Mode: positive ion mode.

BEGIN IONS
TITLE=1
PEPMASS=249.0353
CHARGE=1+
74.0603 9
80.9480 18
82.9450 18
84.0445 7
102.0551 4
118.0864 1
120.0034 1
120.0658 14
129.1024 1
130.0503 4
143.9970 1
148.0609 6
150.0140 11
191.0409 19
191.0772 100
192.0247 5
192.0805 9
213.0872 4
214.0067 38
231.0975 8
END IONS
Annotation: Not annotated. It comes off at 28 s.

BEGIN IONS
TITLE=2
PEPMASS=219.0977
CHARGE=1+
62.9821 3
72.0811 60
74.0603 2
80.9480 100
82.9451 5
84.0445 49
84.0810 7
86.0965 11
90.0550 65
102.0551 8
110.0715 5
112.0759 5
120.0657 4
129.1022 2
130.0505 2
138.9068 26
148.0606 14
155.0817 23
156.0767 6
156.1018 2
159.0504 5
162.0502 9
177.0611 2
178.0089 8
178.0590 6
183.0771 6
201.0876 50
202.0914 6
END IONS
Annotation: C8H15N2O5+; most likely C8H14N2O5 as [M+H]+. No structure assigned. Likely class: Carboxylic acids and derivatives. It comes off at 31 s.
Ranked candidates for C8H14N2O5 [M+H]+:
  r-glutamyl alanine, CC(NC(=O)C(N)CCC(=O)O)C(=O)O, p=0.43
  Alanine glutamate, CC(N)C(=O)NC(CCC(=O)O)C(=O)O, p=0.08
  other, p=0.49
Fragment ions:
  72.0811 = C4H10N+
  84.0445 = C4H6NO+
  84.0810 = C5H10N+
  86.0965 = C5H12N+
  90.0550 = C3H8NO2+
  102.0551 = C4H8NO2+
  112.0759 = C6H10NO+
  148.0606 = C5H10NO4+ (C3H5NO lost)
  155.0817 = C7H11N2O2+ (CH2O2 + H2O lost)
  183.0771 = C8H11N2O3+ (2 H2O lost)
  201.0876 = C8H13N2O4+ (H2O lost)

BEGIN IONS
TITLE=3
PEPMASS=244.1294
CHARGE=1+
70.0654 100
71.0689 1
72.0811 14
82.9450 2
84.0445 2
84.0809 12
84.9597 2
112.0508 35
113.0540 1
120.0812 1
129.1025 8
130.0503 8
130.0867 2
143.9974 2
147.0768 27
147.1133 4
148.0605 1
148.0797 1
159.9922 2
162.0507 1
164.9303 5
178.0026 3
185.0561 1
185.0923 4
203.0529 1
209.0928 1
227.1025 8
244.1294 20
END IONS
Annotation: Likely Pro-Gln, NC(=O)CCC(NC(=O)C1CCCN1)C(=O)O or a close isomer (C10H17N3O4, [M+H]+). Likely class: Carboxylic acids and derivatives. It comes off at 31 s.
Ranked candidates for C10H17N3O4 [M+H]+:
  Pro-Gln, NC(=O)CCC(NC(=O)C1CCCN1)C(=O)O, p=0.79
  other, p=0.21
Fragment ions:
  70.0654 = C4H8N+
  72.0811 = C4H10N+
  84.0809 = C5H10N+
  112.0508 = C4H6N3O+
  129.1025 = C6H13N2O+
  130.0503 = C5H8NO3+
  147.0768 = C5H11N2O3+ (C5H7NO lost)
  147.1133 = C6H15N2O2+ (C4H3NO2 lost)
  227.1025 = C10H15N2O4+ (NH3 lost)
  244.1294 = C10H18N3O4+ (precursor)

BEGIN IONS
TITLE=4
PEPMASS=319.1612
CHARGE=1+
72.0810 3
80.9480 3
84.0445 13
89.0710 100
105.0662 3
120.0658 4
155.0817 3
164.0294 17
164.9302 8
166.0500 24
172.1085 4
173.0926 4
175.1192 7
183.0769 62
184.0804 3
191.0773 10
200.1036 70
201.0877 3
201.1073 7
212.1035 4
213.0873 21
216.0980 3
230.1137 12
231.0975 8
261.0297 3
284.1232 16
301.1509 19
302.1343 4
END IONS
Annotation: Tentatively Ala-Gln-Thr, CC(N)C(=O)NC(CCC(N)=O)C(=O)NC(C(=O)O)C(C)O or a related isomer (C12H22N4O6, [M+H]+). Likely class: Polypeptides. It comes off at 31 s.
Ranked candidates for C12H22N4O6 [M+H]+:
  Ala-Gln-Thr, CC(N)C(=O)NC(CCC(N)=O)C(=O)NC(C(=O)O)C(C)O, p=0.22
  other, p=0.78
Fragment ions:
  84.0445 = C4H6NO+
  89.0710 = C3H9N2O+
  120.0658 = C4H10NO3+
  166.0500 = C8H8NO3+
  172.1085 = C7H14N3O2+
  173.0926 = C7H13N2O3+
  175.1192 = C6H15N4O2+
  183.0769 = C8H11N2O3+
  191.0773 = C5H11N4O4+
  200.1036 = C8H14N3O3+
  213.0873 = C9H13N2O4+
  230.1137 = C9H16N3O4+ (C3H7NO2 lost)
  231.0975 = C9H15N2O5+ (C3H8N2O lost)
  301.1509 = C12H21N4O5+ (H2O lost)
  302.1343 = C12H20N3O6+ (NH3 lost)

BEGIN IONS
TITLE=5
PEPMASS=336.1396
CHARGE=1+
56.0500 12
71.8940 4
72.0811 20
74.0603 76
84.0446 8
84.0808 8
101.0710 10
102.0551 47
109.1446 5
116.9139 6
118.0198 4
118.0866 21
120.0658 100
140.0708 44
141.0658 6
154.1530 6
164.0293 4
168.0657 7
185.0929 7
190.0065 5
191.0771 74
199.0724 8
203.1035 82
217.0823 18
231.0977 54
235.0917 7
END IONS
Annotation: Tentatively Ser-Thr-Glu, CC(O)C(NC(=O)C(N)CO)C(=O)NC(CCC(=O)O)C(=O)O or a related isomer (C12H21N3O8, [M+H]+). Likely class: Polypeptides. It comes off at 33 s.
Fragment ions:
  56.0500 = C3H6N+
  72.0811 = C4H10N+
  74.0603 = C3H8NO+
  84.0446 = C4H6NO+
  84.0808 = C5H10N+
  101.0710 = C4H9N2O+
  102.0551 = C4H8NO2+
  118.0866 = C5H12NO2+
  120.0658 = C4H10NO3+
  140.0708 = C7H10NO2+
  141.0658 = C6H9N2O2+
  168.0657 = C8H10NO3+
  185.0929 = C8H13N2O3+
  199.0724 = C8H11N2O4+
  203.1035 = C8H15N2O4+
  217.0823 = C8H13N2O5+
  231.0977 = C9H15N2O5+

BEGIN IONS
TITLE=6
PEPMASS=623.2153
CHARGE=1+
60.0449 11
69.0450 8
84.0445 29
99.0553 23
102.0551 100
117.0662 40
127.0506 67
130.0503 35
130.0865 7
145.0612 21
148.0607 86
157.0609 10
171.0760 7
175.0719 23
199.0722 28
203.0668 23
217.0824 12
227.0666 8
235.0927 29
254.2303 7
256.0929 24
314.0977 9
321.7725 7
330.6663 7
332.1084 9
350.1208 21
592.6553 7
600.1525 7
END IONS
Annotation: Low-mass fragments fit 157.0609 C6H9N2O3+, 148.0607 C5H10NO4+, 145.0612 C5H9N2O3+, 130.0865 C6H12NO2+, 130.0503 C5H8NO3+, 127.0506 C5H7N2O2+, 117.0662 C4H9N2O2+, 102.0551 C4H8NO2+, 99.0553 C4H7N2O+, 84.0445 C4H6NO+, 69.0450 C3H5N2+, 60.0449 C2H6NO+. Possible markers: 84.0445 (glutamate or glutamine fragment). It comes off at 34 s.

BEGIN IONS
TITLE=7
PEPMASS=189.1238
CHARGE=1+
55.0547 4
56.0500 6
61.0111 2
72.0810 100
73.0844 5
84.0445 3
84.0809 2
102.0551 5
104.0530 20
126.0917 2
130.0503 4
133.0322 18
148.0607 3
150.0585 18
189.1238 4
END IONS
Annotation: C8H17N2O3+; most likely C8H16N2O3 as [M+H]+. No structure assigned. Likely class: Carboxylic acids and derivatives. It comes off at 34 s.
Ranked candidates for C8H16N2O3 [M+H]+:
  Val-L-Ala, CC(NC(=O)C(N)C(C)C)C(=O)O, p=0.07
  2-[[(2R)-2-aminopentanoyl]amino]propanoic acid, CCCC(N)C(=O)NC(C)C(=O)O, p=0.04
  other, p=0.89
Fragment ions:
  56.0500 = C3H6N+
  72.0810 = C4H10N+
  102.0551 = C4H8NO2+ (C4H9NO lost)
  189.1238 = C8H17N2O3+ (precursor)

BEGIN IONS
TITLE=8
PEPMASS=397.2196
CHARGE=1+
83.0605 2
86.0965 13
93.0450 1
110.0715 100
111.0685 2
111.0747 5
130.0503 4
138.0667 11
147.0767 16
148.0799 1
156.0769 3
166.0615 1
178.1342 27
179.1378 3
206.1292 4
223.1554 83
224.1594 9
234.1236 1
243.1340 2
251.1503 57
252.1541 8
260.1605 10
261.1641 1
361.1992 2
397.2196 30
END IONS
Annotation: Tentatively CC(C)CC(NC(=O)C(N)Cc1cnc[nH]1)C(=O)NC(CCC(N)=O)C(=O)O or a related isomer (C17H28N6O5, [M+H]+). Likely class: Polypeptides. It comes off at 35 s.
Ranked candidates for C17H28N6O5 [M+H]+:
  CC(C)CC(NC(=O)C(N)Cc1cnc[nH]1)C(=O)NC(CCC(N)=O)C(=O)O, p=0.10
  CCC(C)C(NC(=O)C(N)Cc1cnc[nH]1)C(=O)NC(CCC(N)=O)C(=O)O, p=0.04
  other, p=0.86
Fragment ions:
  86.0965 = C5H12N+
  110.0715 = C5H8N3+
  130.0503 = C5H8NO3+
  138.0667 = C6H8N3O+
  147.0767 = C5H11N2O3+
  178.1342 = C10H16N3+
  206.1292 = C11H16N3O+
  223.1554 = C11H19N4O+
  251.1503 = C12H19N4O2+
  260.1605 = C11H22N3O4+
  397.2196 = C17H29N6O5+ (precursor)

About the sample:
Sample origin: Staphylococcus aureus
Instrument: Q Exactive
Preparation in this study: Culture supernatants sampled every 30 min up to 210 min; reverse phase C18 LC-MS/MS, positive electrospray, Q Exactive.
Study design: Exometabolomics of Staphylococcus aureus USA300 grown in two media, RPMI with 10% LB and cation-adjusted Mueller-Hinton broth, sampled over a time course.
Sample: material: culture supernatant; medium: cation-adjusted Mueller-Hinton broth; time: 060 min; method: C18 reverse phase, positive mode, Q Exactive
Project: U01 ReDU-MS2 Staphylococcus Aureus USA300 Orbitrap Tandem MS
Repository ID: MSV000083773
